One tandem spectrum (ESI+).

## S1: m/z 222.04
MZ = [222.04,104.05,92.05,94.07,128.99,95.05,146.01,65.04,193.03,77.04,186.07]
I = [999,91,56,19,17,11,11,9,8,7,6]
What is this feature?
Tentatively Chloridazon, Nc1cnn(-c2ccccc2)c(=O)c1Cl or a related isomer (C10H8ClN3O, [M+H]+). Class: Diazines.
Possible structures for C10H8ClN3O [M+H]+ (probability): Chloridazon, Nc1cnn(-c2ccccc2)c(=O)c1Cl 33%; 4-chloro-5-imino-1-phenyl-4H-pyridazin-6-one, N=C1C(=O)N(c2ccccc2)N=CC1Cl 3%; other 64%
